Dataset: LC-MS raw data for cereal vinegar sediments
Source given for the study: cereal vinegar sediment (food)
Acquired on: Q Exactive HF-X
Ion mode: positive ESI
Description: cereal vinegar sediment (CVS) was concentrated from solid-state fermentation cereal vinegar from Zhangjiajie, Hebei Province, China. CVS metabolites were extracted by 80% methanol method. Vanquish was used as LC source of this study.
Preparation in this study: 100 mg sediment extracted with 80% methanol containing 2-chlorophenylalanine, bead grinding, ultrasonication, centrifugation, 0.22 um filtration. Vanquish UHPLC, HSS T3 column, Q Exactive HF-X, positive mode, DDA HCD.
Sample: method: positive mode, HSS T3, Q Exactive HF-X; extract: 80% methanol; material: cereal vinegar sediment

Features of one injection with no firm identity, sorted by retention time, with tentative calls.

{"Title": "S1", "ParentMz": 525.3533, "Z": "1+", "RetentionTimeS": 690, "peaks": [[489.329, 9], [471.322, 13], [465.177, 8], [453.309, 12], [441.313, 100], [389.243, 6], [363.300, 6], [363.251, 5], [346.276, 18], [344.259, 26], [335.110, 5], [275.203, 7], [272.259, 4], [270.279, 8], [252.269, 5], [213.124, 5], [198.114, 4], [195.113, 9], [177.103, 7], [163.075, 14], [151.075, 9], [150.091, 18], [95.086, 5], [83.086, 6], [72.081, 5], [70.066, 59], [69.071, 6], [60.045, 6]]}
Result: By mass alone: 83.086 C6H11+, 72.081 C4H10N+, 69.071 C5H9+, 60.045 C2H6NO+.

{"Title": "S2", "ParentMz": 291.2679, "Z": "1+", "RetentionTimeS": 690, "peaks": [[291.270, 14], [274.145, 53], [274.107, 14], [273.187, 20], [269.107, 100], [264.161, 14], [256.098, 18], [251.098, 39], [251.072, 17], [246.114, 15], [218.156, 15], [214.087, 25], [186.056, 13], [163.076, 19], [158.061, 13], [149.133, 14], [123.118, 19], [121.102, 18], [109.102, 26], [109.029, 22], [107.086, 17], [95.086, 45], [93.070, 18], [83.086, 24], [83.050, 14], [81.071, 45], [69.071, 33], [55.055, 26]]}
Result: Likely formula C20H34O ([M+H]+, ion C20H35O+). Some main peaks are unassigned, so the spectrum may be mixed.

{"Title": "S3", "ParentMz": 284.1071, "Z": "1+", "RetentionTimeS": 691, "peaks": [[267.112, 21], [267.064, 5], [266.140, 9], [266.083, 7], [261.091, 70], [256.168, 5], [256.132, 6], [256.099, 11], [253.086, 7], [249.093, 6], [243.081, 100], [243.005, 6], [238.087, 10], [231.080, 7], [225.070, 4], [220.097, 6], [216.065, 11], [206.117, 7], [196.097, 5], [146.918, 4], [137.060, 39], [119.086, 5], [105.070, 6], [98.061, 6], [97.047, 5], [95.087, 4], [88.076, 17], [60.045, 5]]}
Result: By mass alone: 137.060 C8H9O2+, 105.070 C8H9+, 98.061 C5H8NO+, 88.076 C4H10NO+.

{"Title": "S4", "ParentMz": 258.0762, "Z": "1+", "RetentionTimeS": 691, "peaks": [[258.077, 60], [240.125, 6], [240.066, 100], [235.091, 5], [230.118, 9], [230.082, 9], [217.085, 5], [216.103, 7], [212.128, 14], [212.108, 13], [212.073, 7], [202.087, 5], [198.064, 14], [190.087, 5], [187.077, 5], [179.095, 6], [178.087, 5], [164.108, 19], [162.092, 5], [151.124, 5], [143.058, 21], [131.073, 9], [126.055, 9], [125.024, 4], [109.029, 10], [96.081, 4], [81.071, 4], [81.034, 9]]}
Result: Tentative composition C14H12NO4+. Confidence 0.81.
Peak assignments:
81.034 C5H5O+
109.029 C6H5O2+
126.055 C6H8NO2+
187.077 C12H11O2+
202.087 C12H12NO2+
230.082 C13H12NO3+
240.066 C14H10NO3+
258.077 C14H12NO4+ (precursor)

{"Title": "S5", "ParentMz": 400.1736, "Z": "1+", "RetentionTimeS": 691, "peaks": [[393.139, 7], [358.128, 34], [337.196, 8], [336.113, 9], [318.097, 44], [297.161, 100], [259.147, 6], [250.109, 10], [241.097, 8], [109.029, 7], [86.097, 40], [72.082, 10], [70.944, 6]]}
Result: Losses from the precursor: C3H6 to 358.128. By mass alone: 109.029 C6H5O2+, 86.097 C5H12N+, 72.082 C4H10N+. Commonly read as 86.097 (leucine or isoleucine immonium), though other structures fit.

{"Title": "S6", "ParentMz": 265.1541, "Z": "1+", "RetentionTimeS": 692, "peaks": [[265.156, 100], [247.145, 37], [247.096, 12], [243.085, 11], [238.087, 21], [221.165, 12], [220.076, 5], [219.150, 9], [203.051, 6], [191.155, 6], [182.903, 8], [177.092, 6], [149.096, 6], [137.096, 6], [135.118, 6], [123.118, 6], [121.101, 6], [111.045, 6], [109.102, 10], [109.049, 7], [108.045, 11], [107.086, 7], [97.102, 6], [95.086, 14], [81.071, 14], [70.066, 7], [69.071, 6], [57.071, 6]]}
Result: Tentative composition C14H21N2O3+. Confidence 0.57.
Peak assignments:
57.071 C4H9+
69.071 C5H9+
70.066 C4H8N+
81.071 C6H9+
95.086 C7H11+
97.102 C7H13+
107.086 C8H11+
108.045 C6H6NO+
109.102 C8H13+
111.045 C6H7O2+
121.101 C9H13+
123.118 C9H15+
135.118 C10H15+
137.096 C9H13O+
149.096 C10H13O+
177.092 C11H13O2+
191.155 C12H19N2+
219.150 C13H19N2O+
221.165 C13H21N2O+
247.145 C14H19N2O2+
265.156 C14H21N2O3+ (precursor)

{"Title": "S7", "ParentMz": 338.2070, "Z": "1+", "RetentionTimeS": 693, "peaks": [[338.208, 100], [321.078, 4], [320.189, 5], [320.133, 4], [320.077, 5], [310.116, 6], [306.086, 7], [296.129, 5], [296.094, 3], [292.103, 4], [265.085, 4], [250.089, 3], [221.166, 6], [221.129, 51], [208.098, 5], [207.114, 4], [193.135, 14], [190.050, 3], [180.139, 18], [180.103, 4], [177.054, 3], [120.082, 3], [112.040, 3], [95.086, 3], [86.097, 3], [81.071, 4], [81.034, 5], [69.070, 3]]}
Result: Tentative composition C17H28N3O4+. This scan alone may not settle the call. Confidence 0.78.
Peak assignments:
69.070 C5H9+
81.034 C5H5O+
81.071 C6H9+
86.097 C5H12N+
95.086 C7H11+
112.040 C5H6NO2+
120.082 C8H10N+
180.103 C10H14NO2+
180.139 C11H18NO+
193.135 C11H17N2O+
207.114 C11H15N2O2+
208.098 C11H14NO3+
221.129 C12H17N2O2+
221.166 C13H21N2O+
338.208 C17H28N3O4+ (precursor)

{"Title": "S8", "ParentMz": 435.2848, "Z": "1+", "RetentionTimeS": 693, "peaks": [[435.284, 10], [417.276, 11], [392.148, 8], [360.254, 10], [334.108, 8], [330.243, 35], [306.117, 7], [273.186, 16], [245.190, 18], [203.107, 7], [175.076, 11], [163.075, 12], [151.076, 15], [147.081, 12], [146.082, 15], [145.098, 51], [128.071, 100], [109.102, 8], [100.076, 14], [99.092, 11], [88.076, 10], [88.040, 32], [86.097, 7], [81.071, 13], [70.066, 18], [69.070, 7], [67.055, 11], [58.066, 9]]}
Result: Tentative composition C24H39N2O5+. Confidence 0.56.
Peak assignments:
58.066 C3H8N+
67.055 C5H7+
69.070 C5H9+
70.066 C4H8N+
81.071 C6H9+
86.097 C5H12N+
88.040 C3H6NO2+
88.076 C4H10NO+
99.092 C5H11N2+
100.076 C5H10NO+
109.102 C8H13+
128.071 C6H10NO2+
145.098 C6H13N2O2+
146.082 C6H12NO3+
147.081 C10H11O+
151.076 C9H11O2+
163.075 C10H11O2+
175.076 C11H11O2+
203.107 C13H15O2+
273.186 C18H25O2+
360.254 C22H34NO3+
417.276 C24H37N2O4+
435.284 C24H39N2O5+ (precursor)

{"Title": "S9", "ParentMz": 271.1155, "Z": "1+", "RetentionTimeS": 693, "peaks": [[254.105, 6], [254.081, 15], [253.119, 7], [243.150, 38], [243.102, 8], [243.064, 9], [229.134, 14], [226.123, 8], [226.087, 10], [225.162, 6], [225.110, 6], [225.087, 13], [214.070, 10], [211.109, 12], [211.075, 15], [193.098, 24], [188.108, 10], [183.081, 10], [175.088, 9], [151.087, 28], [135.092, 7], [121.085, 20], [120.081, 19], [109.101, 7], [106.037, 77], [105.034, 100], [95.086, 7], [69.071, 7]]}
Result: By mass alone: 151.087 C8H11N2O+, 135.092 C8H11N2+, 120.081 C8H10N+, 109.101 C8H13+, 95.086 C7H11+, 69.071 C5H9+. Commonly read as 120.081 (phenylalanine immonium), though other structures fit.

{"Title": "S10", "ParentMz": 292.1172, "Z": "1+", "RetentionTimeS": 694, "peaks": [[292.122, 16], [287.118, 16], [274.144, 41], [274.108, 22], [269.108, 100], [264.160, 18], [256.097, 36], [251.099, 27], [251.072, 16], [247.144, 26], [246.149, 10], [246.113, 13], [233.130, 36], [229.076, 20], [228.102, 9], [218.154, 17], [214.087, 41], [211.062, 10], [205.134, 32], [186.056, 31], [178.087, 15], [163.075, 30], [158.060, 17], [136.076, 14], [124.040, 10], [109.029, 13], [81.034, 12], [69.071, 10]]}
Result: Tentative composition C15H18NO5+. Another ion of the same compound would help confirm this. Some main peaks are unassigned, so the spectrum may be mixed.

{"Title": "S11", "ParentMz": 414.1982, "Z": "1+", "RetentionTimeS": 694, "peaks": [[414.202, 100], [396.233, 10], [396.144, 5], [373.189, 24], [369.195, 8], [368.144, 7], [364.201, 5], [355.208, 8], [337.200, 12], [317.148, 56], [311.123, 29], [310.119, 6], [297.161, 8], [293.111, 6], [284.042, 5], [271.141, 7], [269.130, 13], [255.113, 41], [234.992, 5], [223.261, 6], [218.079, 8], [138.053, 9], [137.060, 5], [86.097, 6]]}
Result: By mass alone: 137.060 C8H9O2+, 86.097 C5H12N+.

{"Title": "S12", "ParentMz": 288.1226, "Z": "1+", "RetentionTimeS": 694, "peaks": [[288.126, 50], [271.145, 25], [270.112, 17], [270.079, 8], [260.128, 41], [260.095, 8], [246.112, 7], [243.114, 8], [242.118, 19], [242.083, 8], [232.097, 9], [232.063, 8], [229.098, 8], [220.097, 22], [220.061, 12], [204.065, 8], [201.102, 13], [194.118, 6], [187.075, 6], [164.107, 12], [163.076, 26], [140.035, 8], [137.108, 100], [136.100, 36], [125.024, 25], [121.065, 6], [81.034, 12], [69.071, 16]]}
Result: The ion is C16H18NO4+. This scan alone may not settle the call.

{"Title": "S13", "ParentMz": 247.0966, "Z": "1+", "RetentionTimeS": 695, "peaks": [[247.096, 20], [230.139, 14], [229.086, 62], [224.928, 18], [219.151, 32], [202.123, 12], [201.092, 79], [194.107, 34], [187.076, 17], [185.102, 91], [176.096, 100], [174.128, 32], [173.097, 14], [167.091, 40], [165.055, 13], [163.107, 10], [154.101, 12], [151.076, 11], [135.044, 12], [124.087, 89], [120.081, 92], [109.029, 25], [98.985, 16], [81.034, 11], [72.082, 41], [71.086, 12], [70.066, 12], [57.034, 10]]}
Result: Losses from the precursor: H2O to 229.086, CH2O2 to 201.092, C2H4O2 to 187.076, C2H2O3 to 173.097. By mass alone: 124.087 C6H10N3+, 109.029 C6H5O2+, 81.034 C5H5O+, 72.082 C4H10N+, 71.086 C5H11+, 70.066 C4H8N+.

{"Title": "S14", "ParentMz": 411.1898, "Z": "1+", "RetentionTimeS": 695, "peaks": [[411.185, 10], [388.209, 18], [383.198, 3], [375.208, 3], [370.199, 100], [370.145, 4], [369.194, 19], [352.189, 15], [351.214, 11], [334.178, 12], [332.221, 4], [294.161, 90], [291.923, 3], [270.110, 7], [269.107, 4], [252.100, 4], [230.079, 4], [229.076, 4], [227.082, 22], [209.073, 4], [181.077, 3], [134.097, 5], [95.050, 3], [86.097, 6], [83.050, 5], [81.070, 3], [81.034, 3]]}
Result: By mass alone: 134.097 C9H12N+, 86.097 C5H12N+.

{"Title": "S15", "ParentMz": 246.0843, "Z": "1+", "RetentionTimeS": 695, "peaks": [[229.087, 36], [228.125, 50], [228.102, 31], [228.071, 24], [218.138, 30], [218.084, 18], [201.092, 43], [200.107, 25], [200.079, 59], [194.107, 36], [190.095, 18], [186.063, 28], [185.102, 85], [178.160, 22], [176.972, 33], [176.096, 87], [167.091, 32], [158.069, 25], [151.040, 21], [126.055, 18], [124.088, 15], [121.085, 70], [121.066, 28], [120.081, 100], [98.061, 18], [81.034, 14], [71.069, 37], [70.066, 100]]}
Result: Losses from the precursor: CH2O2 to 200.079, C2H4O2 to 186.063. By mass alone: 126.055 C6H8NO2+, 124.088 C6H10N3+, 121.066 C8H9O+, 120.081 C8H10N+, 98.061 C5H8NO+, 81.034 C5H5O+, 70.066 C4H8N+. Commonly read as 120.081 (phenylalanine immonium), 70.066 (proline immonium), though other structures fit.
